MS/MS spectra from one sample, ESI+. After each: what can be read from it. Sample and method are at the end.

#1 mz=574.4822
283.282:100 556.523:75 282.279:64[C18H36NO+] 556.480:54 538.459:51[C36H60NO2+] 284.285:51 191.179:51[C14H23+] 163.148:49[C12H19+] 538.505:40 265.271:40 301.292:40 300.289:35[C18H38NO2+] 95.085:34[C7H11+] 264.268:33[C18H34N+] 149.132:29[C11H17+] 109.101:28[C8H13+] 123.117:24[C9H15+] 137.132:23[C10H17+] 201.164:23[C15H21+] 177.164:21[C13H21+] 135.116:20[C10H15+] 266.270:19
Assignment: C36H64NO4+; most likely C36H63NO4 as [M+H]+. No structure assigned. Likely class: Prenol lipids. (p = 0.90). Retention 1166 s.
Chance of each structure for C36H63NO4 [M+H]+: 0.12 CC(CCC(O)C(O)C(O)CNC=O)C1CCC2(C)C1CCC1(C)C2CCC2C3(C)CCCC(C)(C)C3CCC21C (in silico); 0.05 CC(CCC(O)C(O)C(CN)OC=O)C1CCC2(C)C1CCC1(C)C2CCC2C3(C)CCCC(C)(C)C3CCC21C; 0.83 other

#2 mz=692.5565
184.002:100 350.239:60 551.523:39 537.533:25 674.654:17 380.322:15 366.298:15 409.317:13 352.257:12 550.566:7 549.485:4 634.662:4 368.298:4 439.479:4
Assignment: Tentative composition C38H79NO7P+. This scan alone may not settle the call. Retention 1168 s.

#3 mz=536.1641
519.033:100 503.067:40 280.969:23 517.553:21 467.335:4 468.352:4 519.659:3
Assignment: Reads as siloxane background ion. This scan alone may not settle the call. (p = 0.93). Retention 1170 s.

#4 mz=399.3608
399.361:100[precursor] 109.064:32[C7H9O+] 97.064:30[C6H9O+] 381.351:14[C28H45+] 123.080:4[C8H11O+] 255.210:3[C19H27+] 241.195:2[C18H25+] 95.085:2[C7H11+] 109.101:2[C8H13+] 177.127:2[C12H17O+] 163.111:2[C11H15O+] 123.116:1[C9H15+] 97.101:1[C7H13+] 201.163:1[C15H21+] 149.132:1[C11H17+] 215.179:1[C16H23+] 227.179:1 231.174:1 159.116:1 111.116:1 259.205:1 137.132:1
Assignment: Tentatively campest-4-en-3-one, CC(C)C(C)CCC(C)C1CCC2C3CCC4=CC(=O)CCC4(C)C3CCC12C (C28H46O, [M+H]+). Likely class: Steroids and steroid derivatives. (p = 0.68). Retention 1171 s.
Chance of each structure for C28H46O [M+H]+: 0.68 campest-4-en-3-one, CC(C)C(C)CCC(C)C1CCC2C3CCC4=CC(=O)CCC4(C)C3CCC12C; 0.03 CCC(C)CCCC(C)C1CCC2C3CCC4=CC(=O)CCC4(C)C3CCC12C; 0.29 other

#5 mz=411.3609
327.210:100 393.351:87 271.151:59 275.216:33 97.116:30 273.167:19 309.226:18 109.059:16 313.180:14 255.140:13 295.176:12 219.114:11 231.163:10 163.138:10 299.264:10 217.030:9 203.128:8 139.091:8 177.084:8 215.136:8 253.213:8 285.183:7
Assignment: Tentative composition C29H47O+. Much of the strong signal is not assigned to this ion. Retention 1179 s.

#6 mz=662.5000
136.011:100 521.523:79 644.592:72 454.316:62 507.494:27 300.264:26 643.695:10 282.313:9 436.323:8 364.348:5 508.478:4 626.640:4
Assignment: Reads as inorganic or metal-containing ion. This scan alone may not settle the call. (p = 0.78). Retention 1179 s.

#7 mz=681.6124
681.612:100[precursor] 338.268:36[C20H36NO3+] 397.342:8[C23H45N2O3+] 116.070:6[C5H10NO2+] 366.300:3[C22H40NO3+] 356.279:2[C20H38NO4+] 339.272:2 380.315:2[C23H42NO3+] 352.284:1
Assignment: Tentative composition C41H81N2O5+. (p = 0.53). Retention 1183 s.
Chance of each structure for C41H80N2O5 [M+H]+: 0.24 CCCCCCCCCCCCCCCCCC(=O)OC(CCCCCCCCC)CCCCCCCC(=O)NC(CCCN)C(=O)O; 0.11 CCCCCCCCCCCCCCCCCC(=O)OC(CCCCCCCCCCCCCCC)CC(=O)NC(CCCN)C(=O)O; 0.06 5-amino-2-(9-hexadecanoyloxyicosanoylamino)pentanoic acid, CCCCCCCCCCCCCCCC(=O)OC(CCCCCCCCCCC)CCCCCCCC(=O)NC(CCCN)C(=O)O; 0.59 other

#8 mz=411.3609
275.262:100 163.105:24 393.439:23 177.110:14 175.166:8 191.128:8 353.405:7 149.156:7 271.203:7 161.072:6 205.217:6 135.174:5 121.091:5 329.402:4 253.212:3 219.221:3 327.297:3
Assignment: Ion formula C29H47O+; adduct and structure open. This scan alone may not settle the call. Much of the strong signal is not assigned to this ion. Retention 1188 s.

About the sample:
Source given for the study: soil microbial community
Instrument: LTQ Orbitrap Velos Pro
Preparation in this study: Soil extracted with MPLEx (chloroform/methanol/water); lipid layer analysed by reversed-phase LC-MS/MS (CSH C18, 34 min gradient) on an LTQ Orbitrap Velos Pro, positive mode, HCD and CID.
Study design: Arid grassland soil was dried at 45 C for 7 days to simulate summer drought, then wet to 19% water content. The soil lipidome was profiled over the first 180 min after wet-up, compared with the dry soil at 0 min.
This injection: treatment: rewetting with water to 19% gravimetric water; method: LC-MS/MS positive mode, reversed-phase lipidomics; material: arid grassland soil; time: 30 min after wet-up
Project: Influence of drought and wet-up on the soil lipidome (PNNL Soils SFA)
